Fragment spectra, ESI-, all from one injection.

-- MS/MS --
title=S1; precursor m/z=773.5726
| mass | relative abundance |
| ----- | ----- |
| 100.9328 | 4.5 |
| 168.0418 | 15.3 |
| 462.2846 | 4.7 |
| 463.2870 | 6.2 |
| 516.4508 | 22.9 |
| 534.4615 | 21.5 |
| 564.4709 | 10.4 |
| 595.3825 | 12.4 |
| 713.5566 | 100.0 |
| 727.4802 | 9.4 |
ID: Likely formula C41H81N2O6P ([M+HCOO]-, ion C42H82N2O8P-). Likely class: Sphingolipids. This scan alone may not settle the call. Estimated probability 0.87. The spectrum may be mixed. Retention 6.5 min. Collision energy 35.
Peak assignments: 168.0418: C4H11NO4P-; 516.4508: C30H63NO3P-; 534.4615: C30H65NO4P-; 564.4709: C31H67NO5P-; 713.5566: C40H78N2O6P- (C2H4O2 lost)

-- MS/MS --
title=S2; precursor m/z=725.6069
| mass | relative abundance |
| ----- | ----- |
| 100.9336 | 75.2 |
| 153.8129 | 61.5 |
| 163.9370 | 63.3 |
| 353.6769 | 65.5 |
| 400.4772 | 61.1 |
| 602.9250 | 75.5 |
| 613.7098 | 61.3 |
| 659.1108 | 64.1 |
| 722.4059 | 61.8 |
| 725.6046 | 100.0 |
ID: Best ion formula, uncertain: C47H81O5-. This scan alone may not settle the call. Some main peaks are unassigned, so the spectrum may be mixed. Retention 8.1 min. Collision energy 35.

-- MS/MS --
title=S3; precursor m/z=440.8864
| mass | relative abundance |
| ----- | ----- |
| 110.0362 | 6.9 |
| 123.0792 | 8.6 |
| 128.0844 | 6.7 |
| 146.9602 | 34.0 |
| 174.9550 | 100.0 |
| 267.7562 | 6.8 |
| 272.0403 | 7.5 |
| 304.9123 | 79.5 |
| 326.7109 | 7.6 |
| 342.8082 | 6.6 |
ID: Reads as inorganic or metal-containing ion. This scan alone may not settle the call. Estimated probability 0.76. Retention 8.9 min. Collision energy 35.

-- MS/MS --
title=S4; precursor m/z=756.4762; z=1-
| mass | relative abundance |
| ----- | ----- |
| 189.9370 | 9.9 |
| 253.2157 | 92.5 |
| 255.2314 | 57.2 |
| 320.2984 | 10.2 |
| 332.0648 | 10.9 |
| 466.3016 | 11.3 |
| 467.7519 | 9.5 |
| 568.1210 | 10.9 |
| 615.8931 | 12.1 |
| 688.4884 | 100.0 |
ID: Best ion formula, uncertain: C38H72NNaO10P-. Another ion of the same compound would help confirm this. Estimated probability 0.52. Retention 6.7 min. Collision energy 35.
Peak assignments: 255.2314: C16H31O2-

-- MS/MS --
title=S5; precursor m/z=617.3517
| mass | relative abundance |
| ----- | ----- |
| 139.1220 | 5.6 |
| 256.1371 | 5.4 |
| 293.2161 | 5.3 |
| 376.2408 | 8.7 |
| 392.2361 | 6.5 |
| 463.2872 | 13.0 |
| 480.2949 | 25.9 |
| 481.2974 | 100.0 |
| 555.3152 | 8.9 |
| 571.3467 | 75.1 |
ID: Neutral losses: CH2O2 to 571.3467. No formula scored well. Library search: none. Retention 7.0 min. Collision energy 35.

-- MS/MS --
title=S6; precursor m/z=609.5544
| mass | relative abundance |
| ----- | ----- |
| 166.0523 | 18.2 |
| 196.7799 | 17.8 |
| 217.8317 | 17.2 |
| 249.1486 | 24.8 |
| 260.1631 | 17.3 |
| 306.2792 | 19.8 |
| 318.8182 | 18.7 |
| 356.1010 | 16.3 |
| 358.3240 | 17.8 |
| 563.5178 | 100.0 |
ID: Formula candidates: C37H73N2O4-, score 0.15. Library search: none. The spectrum may be mixed. Retention 7.8 min. Collision energy 35.

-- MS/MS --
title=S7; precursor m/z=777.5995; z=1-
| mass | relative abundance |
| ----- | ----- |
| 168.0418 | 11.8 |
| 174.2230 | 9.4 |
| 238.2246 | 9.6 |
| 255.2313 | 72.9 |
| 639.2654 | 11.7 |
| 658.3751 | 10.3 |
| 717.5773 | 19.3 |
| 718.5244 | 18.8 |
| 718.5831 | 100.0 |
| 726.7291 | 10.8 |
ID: Tentatively the lipid SM 36:1;O2 (C41H83N2O6P, [M+HCOO]-). The selected precursor is its M+2 isotope peak. Estimated probability 0.69. Retention 7.4 min. Collision energy 35.

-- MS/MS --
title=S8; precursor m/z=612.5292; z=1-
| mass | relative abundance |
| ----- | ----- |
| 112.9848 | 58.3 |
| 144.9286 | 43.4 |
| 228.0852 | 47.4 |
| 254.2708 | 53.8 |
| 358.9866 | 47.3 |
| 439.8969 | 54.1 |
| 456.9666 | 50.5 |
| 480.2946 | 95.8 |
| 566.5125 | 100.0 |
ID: Reads as inorganic or metal-containing ion. Estimated probability 0.65. Retention 6.7 min. Collision energy 35.

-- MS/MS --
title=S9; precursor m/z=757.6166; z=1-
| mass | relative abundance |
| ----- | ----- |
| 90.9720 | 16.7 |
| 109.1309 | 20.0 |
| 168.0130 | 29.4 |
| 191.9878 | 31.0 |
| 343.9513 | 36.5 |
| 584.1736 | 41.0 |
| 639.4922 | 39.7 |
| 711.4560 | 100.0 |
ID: Best ion formula, uncertain: C43H86N2O6P-. Another ion of the same compound would help confirm this. Some main peaks are unassigned, so the spectrum may be mixed. Retention 8.5 min. Collision energy 35.

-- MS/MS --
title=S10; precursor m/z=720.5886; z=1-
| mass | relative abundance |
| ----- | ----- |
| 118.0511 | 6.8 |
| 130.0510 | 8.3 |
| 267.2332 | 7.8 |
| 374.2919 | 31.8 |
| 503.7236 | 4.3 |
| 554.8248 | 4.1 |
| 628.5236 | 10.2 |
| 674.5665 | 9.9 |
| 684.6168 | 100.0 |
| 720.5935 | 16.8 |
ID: Tentatively the lipid Cer 41:0;O5 (C41H83NO6, [M+Cl]-). Estimated probability 0.71. Retention 9.0 min. Collision energy 35.
Peak assignments: 118.0511: C4H8NO3-; 130.0510: C5H8NO3-; 267.2332: C17H31O2-; 374.2919: C20H40NO5-; 684.6168: C41H82NO6- (HCl lost); 720.5935: C41H83ClNO6- (precursor)

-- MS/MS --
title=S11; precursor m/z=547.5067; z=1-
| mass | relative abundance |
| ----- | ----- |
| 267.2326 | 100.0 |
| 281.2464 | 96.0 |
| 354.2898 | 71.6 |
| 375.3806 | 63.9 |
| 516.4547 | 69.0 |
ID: The ion is C36H67O3-. This scan alone may not settle the call. Retention 7.4 min. Collision energy 35.

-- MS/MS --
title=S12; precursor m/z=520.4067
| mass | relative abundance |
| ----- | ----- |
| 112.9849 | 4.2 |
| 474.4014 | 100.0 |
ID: Best ion formula, uncertain: C32H55O5-. The selected precursor is its M+1 isotope peak. Estimated probability 0.87. Retention 7.5 min. Collision energy 35.

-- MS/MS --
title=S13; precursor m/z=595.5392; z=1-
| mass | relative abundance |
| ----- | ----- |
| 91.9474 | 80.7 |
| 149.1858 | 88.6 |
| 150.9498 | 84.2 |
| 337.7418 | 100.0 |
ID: Reads as inorganic or metal-containing ion. Estimated probability 0.65. Retention 6.8 min. Collision energy 35.

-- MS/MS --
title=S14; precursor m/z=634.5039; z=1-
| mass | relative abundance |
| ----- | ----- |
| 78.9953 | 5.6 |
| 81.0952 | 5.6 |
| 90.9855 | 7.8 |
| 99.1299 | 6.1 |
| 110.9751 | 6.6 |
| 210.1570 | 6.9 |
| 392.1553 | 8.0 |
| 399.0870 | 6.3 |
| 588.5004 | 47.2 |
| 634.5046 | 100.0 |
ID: Best ion formula, uncertain: C36H69NNaO6-. Another ion of the same compound would help confirm this. Retention 7.2 min. Collision energy 35.

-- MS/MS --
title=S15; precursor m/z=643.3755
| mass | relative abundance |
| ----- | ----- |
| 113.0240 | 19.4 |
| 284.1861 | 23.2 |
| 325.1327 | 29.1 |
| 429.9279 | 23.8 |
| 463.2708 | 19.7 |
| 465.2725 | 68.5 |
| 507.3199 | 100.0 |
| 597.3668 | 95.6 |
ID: Neutral losses: CH2O2 to 597.3668. Formula candidates: C39H51N2O6-, score 0.18. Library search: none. The spectrum may be mixed. Retention 7.1 min. Collision energy 35.

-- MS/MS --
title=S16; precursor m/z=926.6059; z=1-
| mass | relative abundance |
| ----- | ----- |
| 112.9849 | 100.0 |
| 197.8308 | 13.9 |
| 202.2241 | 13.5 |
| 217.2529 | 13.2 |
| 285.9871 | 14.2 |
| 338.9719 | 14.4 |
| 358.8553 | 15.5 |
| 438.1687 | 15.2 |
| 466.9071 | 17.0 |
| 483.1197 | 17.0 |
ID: The ion is C48H90NNaO12P-. Another ion of the same compound would help confirm this. Retention 8.6 min. Collision energy 35.

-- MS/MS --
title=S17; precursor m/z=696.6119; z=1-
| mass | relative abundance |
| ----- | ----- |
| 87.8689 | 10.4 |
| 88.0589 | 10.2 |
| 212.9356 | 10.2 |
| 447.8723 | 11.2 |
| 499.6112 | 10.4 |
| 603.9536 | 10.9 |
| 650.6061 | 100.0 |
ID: Best ion formula, uncertain: C42H82NO6-. Estimated probability 0.65. Retention 9.2 min. Collision energy 35.
Peak assignments: 650.6061: C41H80NO4- (CH2O2 lost)

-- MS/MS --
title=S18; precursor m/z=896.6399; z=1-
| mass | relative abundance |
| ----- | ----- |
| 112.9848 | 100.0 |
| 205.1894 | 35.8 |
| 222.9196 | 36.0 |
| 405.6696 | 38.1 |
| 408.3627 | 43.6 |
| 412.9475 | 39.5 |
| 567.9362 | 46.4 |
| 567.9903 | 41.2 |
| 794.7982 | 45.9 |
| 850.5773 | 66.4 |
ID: Best ion formula, uncertain: C48H91NNaO12-. Another ion of the same compound would help confirm this. Some main peaks are unassigned, so the spectrum may be mixed. Retention 9.3 min. Collision energy 35.

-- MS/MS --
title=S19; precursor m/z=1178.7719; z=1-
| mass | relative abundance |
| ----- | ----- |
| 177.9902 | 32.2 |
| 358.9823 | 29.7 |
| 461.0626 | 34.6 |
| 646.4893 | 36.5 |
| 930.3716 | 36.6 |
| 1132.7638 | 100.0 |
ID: Best ion formula, uncertain: C58H104N11O14-. Estimated probability 0.60. Retention 8.6 min. Collision energy 35.
Peak assignments: 1132.7638: C57H102N11O12- (CH2O2 lost)

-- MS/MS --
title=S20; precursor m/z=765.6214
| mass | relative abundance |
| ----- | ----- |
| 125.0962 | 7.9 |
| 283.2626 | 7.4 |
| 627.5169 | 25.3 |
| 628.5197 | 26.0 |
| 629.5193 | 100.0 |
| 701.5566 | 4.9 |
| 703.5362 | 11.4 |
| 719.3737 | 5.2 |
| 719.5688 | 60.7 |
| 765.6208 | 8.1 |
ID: Best ion formula, uncertain: C46H85O8-. Some main peaks are unassigned, so the spectrum may be mixed. The spectrum may be mixed. Retention 9.0 min. Collision energy 35.

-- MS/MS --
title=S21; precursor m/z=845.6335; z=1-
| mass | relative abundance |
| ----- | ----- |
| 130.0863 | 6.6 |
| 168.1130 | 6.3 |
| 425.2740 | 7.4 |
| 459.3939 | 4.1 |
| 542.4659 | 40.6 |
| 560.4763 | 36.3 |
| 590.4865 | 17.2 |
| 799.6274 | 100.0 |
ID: Best ion formula, uncertain: C48H85N4O8-. Estimated probability 0.54. Retention 6.6 min. Collision energy 35.
Peak assignments: 130.0863: C6H12NO2-; 168.1130: C8H14N3O-; 425.2740: C21H37N4O5-; 542.4659: C34H60N3O2-; 799.6274: C47H83N4O6- (CH2O2 lost)

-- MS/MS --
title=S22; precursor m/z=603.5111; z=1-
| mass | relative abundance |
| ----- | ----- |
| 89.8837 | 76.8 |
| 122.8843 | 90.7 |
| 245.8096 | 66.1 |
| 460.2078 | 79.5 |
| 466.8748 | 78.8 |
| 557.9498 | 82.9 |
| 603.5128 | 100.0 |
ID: Reads as inorganic or metal-containing ion. Estimated probability 0.65. Retention 8.5 min. Collision energy 35.

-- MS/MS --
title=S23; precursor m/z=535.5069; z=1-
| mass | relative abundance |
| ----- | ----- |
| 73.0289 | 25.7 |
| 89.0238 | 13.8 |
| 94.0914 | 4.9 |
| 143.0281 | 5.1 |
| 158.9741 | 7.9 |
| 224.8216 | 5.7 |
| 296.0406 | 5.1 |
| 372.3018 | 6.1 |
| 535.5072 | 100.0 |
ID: Best ion formula, uncertain: C35H67O3-. Another ion of the same compound would help confirm this. Estimated probability 0.73. Retention 6.2 min. Collision energy 35.
Peak assignments: 73.0289: C3H5O2-; 89.0238: C3H5O3-; 535.5072: C35H67O3- (precursor)

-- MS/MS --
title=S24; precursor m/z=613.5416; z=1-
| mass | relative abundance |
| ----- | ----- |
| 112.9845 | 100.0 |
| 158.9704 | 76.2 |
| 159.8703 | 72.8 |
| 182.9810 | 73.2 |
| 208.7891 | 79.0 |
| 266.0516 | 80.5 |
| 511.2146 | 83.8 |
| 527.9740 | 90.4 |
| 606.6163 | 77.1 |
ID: Reads as inorganic or metal-containing ion. Estimated probability 0.65. Retention 7.7 min. Collision energy 35.

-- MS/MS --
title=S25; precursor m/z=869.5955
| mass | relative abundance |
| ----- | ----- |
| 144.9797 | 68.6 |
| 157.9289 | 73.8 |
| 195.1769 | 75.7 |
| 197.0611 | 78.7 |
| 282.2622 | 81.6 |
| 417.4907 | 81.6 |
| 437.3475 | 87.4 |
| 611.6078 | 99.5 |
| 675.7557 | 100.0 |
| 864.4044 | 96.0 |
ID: Best ion formula, uncertain: C45H87N2NaO10P-. Another ion of the same compound would help confirm this. Some main peaks are unassigned, so the spectrum may be mixed. Retention 7.6 min. Collision energy 35.

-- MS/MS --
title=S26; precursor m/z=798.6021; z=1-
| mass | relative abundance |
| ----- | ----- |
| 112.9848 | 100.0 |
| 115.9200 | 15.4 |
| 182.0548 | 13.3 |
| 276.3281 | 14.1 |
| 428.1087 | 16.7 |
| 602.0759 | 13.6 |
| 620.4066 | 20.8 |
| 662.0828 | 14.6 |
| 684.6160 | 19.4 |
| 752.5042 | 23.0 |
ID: Best ion formula, uncertain: C43H83F3NO8-. Another ion of the same compound would help confirm this. Estimated probability 0.72. Retention 9.1 min. Collision energy 35.
Peak assignments: 112.9848: C2F3O2-; 684.6160: C41H82NO6-

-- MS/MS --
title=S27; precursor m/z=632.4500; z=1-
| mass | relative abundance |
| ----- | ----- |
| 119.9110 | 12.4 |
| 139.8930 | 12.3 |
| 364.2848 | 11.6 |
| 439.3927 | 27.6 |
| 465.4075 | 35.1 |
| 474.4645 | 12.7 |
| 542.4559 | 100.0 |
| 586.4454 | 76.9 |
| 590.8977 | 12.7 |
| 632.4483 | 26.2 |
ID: Neutral losses: CH2O2 to 586.4454. Formula candidates: C37H62NO7-, score 0.53. Under C37H62NO7-: fragments: 586.4454 C36H60NO5-, 542.4559 C35H60NO3-, 465.4075 C33H53O-, 439.3927 C31H51O-, 364.2848 C22H38NO3-. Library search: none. Retention 6.2 min. Collision energy 35.

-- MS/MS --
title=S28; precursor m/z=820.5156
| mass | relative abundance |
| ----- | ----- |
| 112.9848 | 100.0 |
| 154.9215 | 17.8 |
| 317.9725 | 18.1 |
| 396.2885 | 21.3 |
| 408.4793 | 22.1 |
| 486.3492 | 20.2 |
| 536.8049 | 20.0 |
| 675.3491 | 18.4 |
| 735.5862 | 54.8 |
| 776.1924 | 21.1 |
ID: Best ion formula, uncertain: C43H75NNaO12-. Another ion of the same compound would help confirm this. Some main peaks are unassigned, so the spectrum may be mixed. Retention 6.3 min. Collision energy 35.

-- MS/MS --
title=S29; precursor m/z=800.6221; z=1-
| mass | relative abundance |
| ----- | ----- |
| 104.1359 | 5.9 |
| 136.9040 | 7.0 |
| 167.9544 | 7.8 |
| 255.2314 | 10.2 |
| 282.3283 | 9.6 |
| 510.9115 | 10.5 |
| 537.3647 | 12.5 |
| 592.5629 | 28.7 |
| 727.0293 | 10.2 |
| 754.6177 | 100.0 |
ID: The ion is C45H86NO10-. Likely class: Sphingolipids. This scan alone may not settle the call. Estimated probability 0.98. Retention 8.6 min. Collision energy 35.
Peak assignments: 255.2314: C16H31O2-; 537.3647: C27H53O10-; 592.5629: C38H74NO3-; 754.6177: C44H84NO8- (CH2O2 lost)

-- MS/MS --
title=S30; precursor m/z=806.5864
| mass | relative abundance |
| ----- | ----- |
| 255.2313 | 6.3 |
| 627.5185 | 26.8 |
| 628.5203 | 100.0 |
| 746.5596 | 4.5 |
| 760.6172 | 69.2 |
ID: Likely the lipid PC 34:0 (C42H84NO8P, [M+HCOO]-). This scan alone may not settle the call. Estimated probability 0.88. The spectrum may be mixed. Retention 8.2 min. Collision energy 35.
Peak assignments: 255.2313: C16H31O2-; 627.5185: C37H71O7-

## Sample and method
Organism: Homo sapiens
Acquired on: Obitrap ID-X Tribrid
Study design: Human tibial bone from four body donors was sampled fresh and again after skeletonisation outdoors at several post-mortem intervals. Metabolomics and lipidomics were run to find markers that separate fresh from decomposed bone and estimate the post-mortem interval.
Decomposition stage: Skeletonised
Material: tibial bone
Clinical group: deceased body donor
Method: HILIC, negative ESI, metabolomics
Time: 834 days post-mortem
Project: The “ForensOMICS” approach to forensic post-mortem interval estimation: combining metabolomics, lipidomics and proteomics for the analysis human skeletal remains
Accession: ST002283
